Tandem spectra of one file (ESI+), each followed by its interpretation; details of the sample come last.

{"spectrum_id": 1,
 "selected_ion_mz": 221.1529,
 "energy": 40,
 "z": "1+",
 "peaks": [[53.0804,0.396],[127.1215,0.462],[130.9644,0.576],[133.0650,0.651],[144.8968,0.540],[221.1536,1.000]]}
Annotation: Best ion formula, uncertain: C14H21O2+. Much of the strong signal is not assigned to this ion. RT 875 s.

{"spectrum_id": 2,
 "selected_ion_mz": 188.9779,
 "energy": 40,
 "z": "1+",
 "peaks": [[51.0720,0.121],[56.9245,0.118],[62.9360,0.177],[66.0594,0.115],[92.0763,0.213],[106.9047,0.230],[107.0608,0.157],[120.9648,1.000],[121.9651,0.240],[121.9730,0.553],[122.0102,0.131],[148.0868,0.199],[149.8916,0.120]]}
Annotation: Reads as inorganic or metal-containing ion. RT 873 s.

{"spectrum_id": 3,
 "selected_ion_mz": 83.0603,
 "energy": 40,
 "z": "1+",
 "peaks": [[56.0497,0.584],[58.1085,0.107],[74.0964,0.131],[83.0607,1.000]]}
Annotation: Ion C4H7N2+, likely [M+H]+ of C4H6N2; structure open. RT 876 s.
Candidates for C4H6N2 [M+H]+, with the chance of each: Fomepizole, Cc1cn[nH]c1 (0.21); 4-methylimidazole, Cc1cnc[nH]1 (0.07); none of these (0.72)
Peaks: 56.0497 = C3H6N+ (loss of HCN); 83.0607 = C4H7N2+ precursor

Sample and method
Organism or sample type: Canis lupus familiaris
MS platform: Thermo Q Exactive Orbitrap
Material: serum
Run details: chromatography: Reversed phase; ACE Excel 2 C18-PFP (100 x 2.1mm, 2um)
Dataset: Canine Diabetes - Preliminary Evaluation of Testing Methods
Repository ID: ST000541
